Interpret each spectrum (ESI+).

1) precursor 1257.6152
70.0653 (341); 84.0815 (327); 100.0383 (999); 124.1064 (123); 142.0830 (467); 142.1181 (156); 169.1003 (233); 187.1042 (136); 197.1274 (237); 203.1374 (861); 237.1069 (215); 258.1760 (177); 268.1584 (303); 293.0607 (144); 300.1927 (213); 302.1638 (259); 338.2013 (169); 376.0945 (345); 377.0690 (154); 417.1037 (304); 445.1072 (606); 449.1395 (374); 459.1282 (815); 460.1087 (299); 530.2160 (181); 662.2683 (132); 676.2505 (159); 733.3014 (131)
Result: Ion C61H85N12O17+, likely [M+H]+ of C61H84N12O17; structure open. This scan alone may not settle the call. Estimated probability 0.72. RT 25.7 min.
Fragment ions: 70.0653 = C4H8N+ | 84.0815 = C5H10N+ | 100.0383 = C4H6NO2+ | 169.1003 = C13H13+
Ranked candidates for C61H84N12O17 [M+H]+: 0.30 Cc1c2oc3c(C)ccc(C(=O)NC4C(=O)NC(C(C)C)C(=O)N5C(C)CC(O)C5C(=O)N(C)CC(=O)N(C)C(C(C)C)C(=O)OC4C)c3nc-2c(C(=O)NC2C(=O)NC(C(C)C)C(=O)N3CCCC3C(=O)N(C)CC(=O)N(C)C(C)C(=O)OC2C)c(N)c1=O | 0.19 Cc1c2oc3c(C)ccc(C(=O)NC4C(=O)NC(C(C)O)C(=O)N5CCCC5C(=O)N(C)CC(=O)N(C)C(C(C)C)C(=O)OC4C)c3nc-2c(C(=O)NC2C(=O)NC(C(C)C)C(=O)N3CCCC3C(=O)N(C)CC(=O)N(C)C(C(C)C)C(=O)OC2C)c(N)c1=O | 0.51 none of these

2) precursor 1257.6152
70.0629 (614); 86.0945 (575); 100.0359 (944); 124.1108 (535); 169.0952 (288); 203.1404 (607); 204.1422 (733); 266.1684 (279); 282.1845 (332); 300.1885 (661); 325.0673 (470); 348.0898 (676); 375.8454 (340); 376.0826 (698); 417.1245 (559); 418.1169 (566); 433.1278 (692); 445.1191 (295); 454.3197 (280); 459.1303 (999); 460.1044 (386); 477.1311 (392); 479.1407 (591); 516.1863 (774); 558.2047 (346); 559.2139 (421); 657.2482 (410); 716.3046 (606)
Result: Ion C61H85N12O17+, likely [M+H]+ of C61H84N12O17; structure open. This scan alone may not settle the call. Estimated probability 0.73. RT 25.8 min.
Fragment ions: 86.0945 = C5H12N+ | 124.1108 = C8H14N+ | 282.1845 = C19H24NO+
Ranked candidates for C61H84N12O17 [M+H]+: 0.30 Cc1c2oc3c(C)ccc(C(=O)NC4C(=O)NC(C(C)C)C(=O)N5C(C)CC(O)C5C(=O)N(C)CC(=O)N(C)C(C(C)C)C(=O)OC4C)c3nc-2c(C(=O)NC2C(=O)NC(C(C)C)C(=O)N3CCCC3C(=O)N(C)CC(=O)N(C)C(C)C(=O)OC2C)c(N)c1=O | 0.19 Cc1c2oc3c(C)ccc(C(=O)NC4C(=O)NC(C(C)O)C(=O)N5CCCC5C(=O)N(C)CC(=O)N(C)C(C(C)C)C(=O)OC4C)c3nc-2c(C(=O)NC2C(=O)NC(C(C)C)C(=O)N3CCCC3C(=O)N(C)CC(=O)N(C)C(C(C)C)C(=O)OC2C)c(N)c1=O | 0.51 none of these

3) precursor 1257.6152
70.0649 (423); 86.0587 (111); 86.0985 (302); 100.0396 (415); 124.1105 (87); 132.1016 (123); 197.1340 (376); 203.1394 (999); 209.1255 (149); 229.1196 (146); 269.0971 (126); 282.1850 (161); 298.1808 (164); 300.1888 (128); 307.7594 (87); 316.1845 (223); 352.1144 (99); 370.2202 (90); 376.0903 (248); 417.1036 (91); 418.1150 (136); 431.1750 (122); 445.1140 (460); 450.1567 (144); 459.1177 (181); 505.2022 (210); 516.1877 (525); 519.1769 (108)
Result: Low-mass fragments fit 86.0587 C4H8NO+, 70.0649 C4H8N+. RT 25.9 min.

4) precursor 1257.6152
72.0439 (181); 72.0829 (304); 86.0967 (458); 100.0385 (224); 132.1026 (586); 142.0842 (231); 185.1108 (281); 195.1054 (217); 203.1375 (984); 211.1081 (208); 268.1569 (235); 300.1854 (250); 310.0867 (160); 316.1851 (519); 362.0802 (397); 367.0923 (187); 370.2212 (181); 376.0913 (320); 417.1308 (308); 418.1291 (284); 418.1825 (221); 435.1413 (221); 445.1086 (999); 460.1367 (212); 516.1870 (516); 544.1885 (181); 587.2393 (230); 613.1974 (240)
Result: Low-mass fragments fit 86.0967 C5H12N+, 72.0439 C3H6NO+. RT 26.0 min.

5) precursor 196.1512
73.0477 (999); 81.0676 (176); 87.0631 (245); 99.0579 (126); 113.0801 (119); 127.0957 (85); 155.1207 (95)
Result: Likely siloxane background ion. Estimated probability 0.95. RT 26.0 min.

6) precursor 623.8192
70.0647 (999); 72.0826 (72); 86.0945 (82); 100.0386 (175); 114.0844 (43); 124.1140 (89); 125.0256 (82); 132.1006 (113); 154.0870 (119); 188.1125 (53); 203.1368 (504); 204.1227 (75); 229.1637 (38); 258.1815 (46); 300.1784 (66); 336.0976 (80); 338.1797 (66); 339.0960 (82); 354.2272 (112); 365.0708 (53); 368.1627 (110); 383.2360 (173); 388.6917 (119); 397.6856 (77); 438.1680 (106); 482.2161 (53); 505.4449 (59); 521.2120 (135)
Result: Low-mass fragments fit 86.0945 C5H12N+, 70.0647 C4H8N+. RT 26.0 min.

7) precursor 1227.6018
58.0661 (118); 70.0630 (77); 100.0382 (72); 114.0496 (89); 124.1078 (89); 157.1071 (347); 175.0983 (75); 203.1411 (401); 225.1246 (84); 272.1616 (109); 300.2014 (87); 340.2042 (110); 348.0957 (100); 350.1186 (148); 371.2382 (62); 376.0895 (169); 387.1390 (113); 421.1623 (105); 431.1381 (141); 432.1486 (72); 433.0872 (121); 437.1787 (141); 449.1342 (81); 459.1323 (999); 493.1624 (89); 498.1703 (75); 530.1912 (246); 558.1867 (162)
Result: Best ion formula, uncertain: C60H83N12O16+. This scan alone may not settle the call. Estimated probability 0.82. RT 26.1 min.
Fragment ions: 58.0661 = C3H8N+ | 100.0382 = C4H6NO2+ | 157.1071 = C6H13N4O+
Ranked candidates for C60H82N12O16 [M+H]+: 0.14 Cc1c2oc3c(C)ccc(C(=O)NC4C(=O)NC(C)C(=O)N5CCCC5C(=O)N(C)CC(=O)N(C)C(C(C)C)C(=O)OC4C)c3nc-2c(C(=O)NC2C(=O)NC(C(C)C)C(=O)N3CCCC3C(=O)N(C)CC(=O)N(C)C(C(C)C)C(=O)OC2C)c(N)c1=O | 0.12 Cc1c2oc3c(C)ccc(C(=O)NC4C(=O)NC(C(C)C)C(=O)N5CCCC5C(=O)N(C)CC(=O)NC(C(C)C)C(=O)OC4C)c3nc-2c(C(=O)NC2C(=O)NC(C(C)C)C(=O)N3CCCC3C(=O)N(C)CC(=O)NC(C(C)C)C(=O)OC2C)c(N)c1=O | 0.11 Azetomycin II, Cc1c2oc3c(C)ccc(C(=O)NC4C(O)=NC(C(C)C)C(=O)N5CCC5C(=O)N(C)CC(=O)N(C)C(C(C)C)C(=O)OC4C)c3nc-2c(C(=O)NC2C(O)=NC(C(C)C)C(=O)N3CCC3C(=O)N(C)CC(=O)N(C)C(C(C)C)C(=O)OC2C)c(N)c1=O | 0.03 1,8-Didesmethylactinomycin C1, CC(C)C1N=C(O)C(NC(=O)c2c3nc4c(C(=O)NC5C(O)=NC(C(C)C)C(=O)N6CCCC6C(=O)N(C)CC(=O)N(C)C(C(C)C)C(=O)OC5C)cccc4oc-3cc(=O)c2N)C(C)OC(=O)C(C(C)C)N(C)C(=O)CN(C)C(=O)C2CCCN2C1=O | 0.60 none of these

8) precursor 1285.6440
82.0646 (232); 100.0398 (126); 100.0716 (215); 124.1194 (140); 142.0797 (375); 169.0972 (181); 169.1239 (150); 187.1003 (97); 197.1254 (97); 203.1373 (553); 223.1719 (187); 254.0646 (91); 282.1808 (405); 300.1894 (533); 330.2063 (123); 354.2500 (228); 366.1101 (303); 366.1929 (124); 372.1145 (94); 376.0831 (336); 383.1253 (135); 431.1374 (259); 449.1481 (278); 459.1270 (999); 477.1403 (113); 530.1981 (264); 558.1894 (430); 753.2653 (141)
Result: Ion C63H89N12O17+, likely [M+H]+ of C63H88N12O17; structure open. Class: Peptidomimetics. Estimated probability 0.84. RT 26.1 min.
Fragment ions: 82.0646 = C5H8N+ | 100.0398 = C4H6NO2+ | 169.0972 = C8H13N2O2+ | 169.1239 = C10H17O2+
Ranked candidates for C63H88N12O17 [M+H]+: 0.37 CCC(C)C1NC(=O)C(NC(=O)c2c3nc4c(C(=O)NC5C(=O)NC(C(C)C)C(=O)N6CCCC6C(=O)N(C)CC(=O)N(C)C(C(C)C)C(=O)OC5C)ccc(C)c4oc-3c(C)c(=O)c2N)C(C)OC(=O)C(C(C)C)N(C)C(=O)CN(C)C(=O)C2CC(O)CN2C1=O | 0.25 COc1cc(C(=O)NC2C(=O)NC(C(C)C)C(=O)N3CCCC3C(=O)N(C)CC(=O)N(C)C(C(C)C)C(=O)OC2C)c2nc3c(C(=O)NC4C(=O)NC(C(C)C)C(=O)N5CCCC5C(=O)N(C)CC(=O)N(C)C(C(C)C)C(=O)OC4C)c(N)c(=O)c(C)c-3oc2c1C | 0.15 Actinomycin Pip 1e, Cc1c2oc3c(C)ccc(C(=O)NC4C(O)=NC(C(C)C)C(=O)N5CCCC5C(=O)N(C)CC(=O)N(C)C(C(C)C)C(=O)OC4C)c3nc-2c(C(=O)NC2C(O)=NC(C(C)C)C(=O)N3CCC(O)CC3C(=O)N(C)CC(=O)N(C)C(C(C)C)C(=O)OC2C)c(N)c1=O | 0.23 none of these

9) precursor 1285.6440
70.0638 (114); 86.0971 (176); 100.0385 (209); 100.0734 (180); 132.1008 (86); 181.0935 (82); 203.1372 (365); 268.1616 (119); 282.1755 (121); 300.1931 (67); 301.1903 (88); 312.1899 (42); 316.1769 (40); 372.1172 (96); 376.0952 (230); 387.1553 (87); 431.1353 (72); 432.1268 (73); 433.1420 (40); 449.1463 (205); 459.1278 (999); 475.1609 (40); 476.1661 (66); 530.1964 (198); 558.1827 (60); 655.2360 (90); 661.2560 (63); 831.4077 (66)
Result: [M+H]+ of C63H88N12O17; a weak lead is CCC(C)C1NC(=O)C(NC(=O)c2c3nc4c(C(=O)NC5C(=O)NC(C(C)C)C(=O)N6CCCC6C(=O)N(C)CC(=O)N(C)C(C(C)C)C(=O)OC5C)ccc(C)c4oc-3c(C)c(=O)c2N)C(C)OC(=O)C(C(C)C)N(C)C(=O)CN(C)C(=O)C2CC(O)CN2C1=O or something close to it. Class: Peptidomimetics. Estimated probability 0.51. RT 26.2 min.
Fragment ions: 70.0638 = C4H8N+ | 86.0971 = C5H12N+ | 100.0385 = C4H6NO2+
Ranked candidates for C63H88N12O17 [M+H]+: 0.20 CCC(C)C1NC(=O)C(NC(=O)c2c3nc4c(C(=O)NC5C(=O)NC(C(C)C)C(=O)N6CCCC6C(=O)N(C)CC(=O)N(C)C(C(C)C)C(=O)OC5C)ccc(C)c4oc-3c(C)c(=O)c2N)C(C)OC(=O)C(C(C)C)N(C)C(=O)CN(C)C(=O)C2CC(O)CN2C1=O | 0.12 Actinomycin Pip 1e, Cc1c2oc3c(C)ccc(C(=O)NC4C(O)=NC(C(C)C)C(=O)N5CCCC5C(=O)N(C)CC(=O)N(C)C(C(C)C)C(=O)OC4C)c3nc-2c(C(=O)NC2C(O)=NC(C(C)C)C(=O)N3CCC(O)CC3C(=O)N(C)CC(=O)N(C)C(C(C)C)C(=O)OC2C)c(N)c1=O | 0.08 Cc1c2oc3c(C)ccc(C(=O)NC4C(=O)NC(C(C)C)C(=O)N5C(C)CC(O)C5C(=O)N(C)CC(=O)N(C)C(C(C)C)C(=O)OC4C)c3nc-2c(C(=O)NC2C(=O)NC(C(C)C)C(=O)N3CCCC3C(=O)N(C)CC(=O)N(C)C(C(C)C)C(=O)OC2C)c(N)c1=O (in silico) | 0.06 COc1cc(C(=O)NC2C(=O)NC(C(C)C)C(=O)N3CCCC3C(=O)N(C)CC(=O)N(C)C(C(C)C)C(=O)OC2C)c2nc3c(C(=O)NC4C(=O)NC(C(C)C)C(=O)N5CCCC5C(=O)N(C)CC(=O)N(C)C(C(C)C)C(=O)OC4C)c(N)c(=O)c(C)c-3oc2c1C | 0.54 none of these

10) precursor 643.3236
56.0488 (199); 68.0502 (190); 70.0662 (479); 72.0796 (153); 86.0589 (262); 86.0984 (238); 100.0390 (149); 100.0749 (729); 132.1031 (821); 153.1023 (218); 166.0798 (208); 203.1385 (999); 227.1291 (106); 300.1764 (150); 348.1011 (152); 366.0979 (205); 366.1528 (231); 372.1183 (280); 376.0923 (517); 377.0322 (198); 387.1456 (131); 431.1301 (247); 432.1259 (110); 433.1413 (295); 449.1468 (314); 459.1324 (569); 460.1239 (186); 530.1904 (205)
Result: Low-mass fragments fit 86.0589 C4H8NO+, 72.0796 C4H10N+, 70.0662 C4H8N+, 68.0502 C4H6N+, 56.0488 C3H6N+. RT 26.2 min.

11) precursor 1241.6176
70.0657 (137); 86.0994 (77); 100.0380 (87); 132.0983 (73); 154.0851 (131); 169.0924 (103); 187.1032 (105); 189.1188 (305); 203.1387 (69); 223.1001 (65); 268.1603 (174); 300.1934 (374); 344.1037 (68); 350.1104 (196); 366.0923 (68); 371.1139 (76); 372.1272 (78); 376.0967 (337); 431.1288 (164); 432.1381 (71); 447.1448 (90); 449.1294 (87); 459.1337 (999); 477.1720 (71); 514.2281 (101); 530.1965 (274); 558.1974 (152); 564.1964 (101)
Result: Ion C61H85N12O16+, likely [M+H]+ of C61H84N12O16; structure open. Class: Peptidomimetics. Estimated probability 0.84. RT 26.2 min.
Fragment ions: 70.0657 = C4H8N+ | 100.0380 = C4H6NO2+ | 203.1387 = C9H19N2O3+
Ranked candidates for C61H84N12O16 [M+H]+: 0.38 Cc1c2oc3c(C)ccc(C(=O)NC4C(=O)NC(C(C)C)C(=O)N5CCCC5C(=O)N(C)CC(=O)N(C)C(C(C)C)C(=O)OC4C)c3nc-2c(C(=O)NC2C(=O)NC(C(C)C)C(=O)N3CCC3C(=O)N(C)CC(=O)N(C)C(C(C)C)C(=O)OC2C)c(N)c1=O | 0.06 Cc1ccc(C(=O)NC2C(=O)NC(C(C)C)C(=O)N3CCCC3C(=O)N(C)CC(=O)N(C)C(C(C)C)C(=O)OC2C)c2nc3c(C(=O)NC4C(=O)NC(C(C)C)C(=O)N5CCCC5C(=O)N(C)CC(=O)N(C)C(C(C)C)C(=O)OC4C)c(N)c(=O)cc-3oc12 | 0.05 Azetomycin I, Cc1c2oc3c(C)ccc(C(=O)NC4C(O)=NC(C(C)C)C(=O)N5CCC5C(=O)N(C)CC(=O)N(C)C(C(C)C)C(=O)OC4C)c3nc-2c(C(=O)NC2C(O)=NC(C(C)C)C(=O)N3CCCC3C(=O)N(C)CC(=O)N(C)C(C(C)C)C(=O)OC2C)c(N)c1=O | 0.04 Aurantin III, Cc1c2oc3cccc(C(=O)NC4C(O)=NC(C(C)C)C(=O)N5CCCC5C(=O)N(C)CC(=O)N(C)C(C(C)C)C(=O)OC4C)c3nc-2c(C(=O)NC2C(O)=NC(C(C)C)C(=O)N3CCCC3C(=O)N(C)CC(=O)N(C)C(C(C)C)C(=O)OC2C)c(N)c1=O | 0.47 none of these

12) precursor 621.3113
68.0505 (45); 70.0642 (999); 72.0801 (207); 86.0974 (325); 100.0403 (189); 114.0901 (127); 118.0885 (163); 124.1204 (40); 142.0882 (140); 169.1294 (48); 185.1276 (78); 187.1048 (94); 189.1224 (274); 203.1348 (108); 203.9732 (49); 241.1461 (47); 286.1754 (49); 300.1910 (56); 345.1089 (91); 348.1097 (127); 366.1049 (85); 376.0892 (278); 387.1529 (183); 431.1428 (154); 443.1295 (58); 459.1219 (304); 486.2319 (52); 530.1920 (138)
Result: Low-mass fragments fit 100.0403 C4H6NO2+, 86.0974 C5H12N+, 72.0801 C4H10N+, 70.0642 C4H8N+. RT 26.2 min.

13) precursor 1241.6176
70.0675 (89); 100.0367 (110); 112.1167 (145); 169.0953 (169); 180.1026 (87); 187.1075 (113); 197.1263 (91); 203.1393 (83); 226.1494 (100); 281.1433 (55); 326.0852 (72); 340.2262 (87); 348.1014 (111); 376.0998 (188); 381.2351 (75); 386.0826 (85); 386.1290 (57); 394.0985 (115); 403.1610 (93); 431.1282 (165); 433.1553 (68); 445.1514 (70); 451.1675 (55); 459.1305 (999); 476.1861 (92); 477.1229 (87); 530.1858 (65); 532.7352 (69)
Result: Best ion formula, uncertain: C61H85N12O16+. Class: Peptidomimetics. Estimated probability 0.69. RT 26.2 min.
Fragment ions: 180.1026 = C10H14NO2+ | 187.1075 = C8H15N2O3+ | 203.1393 = C9H19N2O3+
Ranked candidates for C61H84N12O16 [M+H]+: 0.38 Cc1c2oc3c(C)ccc(C(=O)NC4C(=O)NC(C(C)C)C(=O)N5CCCC5C(=O)N(C)CC(=O)N(C)C(C(C)C)C(=O)OC4C)c3nc-2c(C(=O)NC2C(=O)NC(C(C)C)C(=O)N3CCC3C(=O)N(C)CC(=O)N(C)C(C(C)C)C(=O)OC2C)c(N)c1=O | 0.10 Azetomycin I, Cc1c2oc3c(C)ccc(C(=O)NC4C(O)=NC(C(C)C)C(=O)N5CCC5C(=O)N(C)CC(=O)N(C)C(C(C)C)C(=O)OC4C)c3nc-2c(C(=O)NC2C(O)=NC(C(C)C)C(=O)N3CCCC3C(=O)N(C)CC(=O)N(C)C(C(C)C)C(=O)OC2C)c(N)c1=O | 0.04 Aurantin III, Cc1c2oc3cccc(C(=O)NC4C(O)=NC(C(C)C)C(=O)N5CCCC5C(=O)N(C)CC(=O)N(C)C(C(C)C)C(=O)OC4C)c3nc-2c(C(=O)NC2C(O)=NC(C(C)C)C(=O)N3CCCC3C(=O)N(C)CC(=O)N(C)C(C(C)C)C(=O)OC2C)c(N)c1=O | 0.48 none of these

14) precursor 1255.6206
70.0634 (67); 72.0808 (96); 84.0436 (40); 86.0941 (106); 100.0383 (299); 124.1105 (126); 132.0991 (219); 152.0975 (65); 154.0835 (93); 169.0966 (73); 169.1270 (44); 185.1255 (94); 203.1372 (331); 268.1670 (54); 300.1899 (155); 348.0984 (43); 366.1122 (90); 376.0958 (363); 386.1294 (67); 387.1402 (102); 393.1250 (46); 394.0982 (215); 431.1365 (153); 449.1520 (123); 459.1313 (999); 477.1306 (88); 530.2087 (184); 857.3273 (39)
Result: Low-mass fragments fit 72.0808 C4H10N+, 70.0634 C4H8N+. RT 26.3 min.

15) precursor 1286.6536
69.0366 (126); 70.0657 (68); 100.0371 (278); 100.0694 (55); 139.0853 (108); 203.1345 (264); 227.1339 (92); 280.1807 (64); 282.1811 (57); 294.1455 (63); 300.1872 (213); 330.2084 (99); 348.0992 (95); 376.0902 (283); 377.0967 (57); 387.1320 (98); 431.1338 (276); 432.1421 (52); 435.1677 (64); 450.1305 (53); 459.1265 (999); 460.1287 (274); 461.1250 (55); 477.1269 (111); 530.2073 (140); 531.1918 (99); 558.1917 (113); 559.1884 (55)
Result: Best ion formula, uncertain: C63H89N12O17+. The selected precursor is its M+1 isotope peak. Estimated probability 0.88. RT 26.3 min.

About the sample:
Organism or sample type: Nocardia sp.
MS platform: 6530A Q-TOF LC/MS
Latitude and longitude as deposited: 26.59 N, 102.03 W
Strain: CC216A
Study: Mexican Actinobacterial Isolates
Accession: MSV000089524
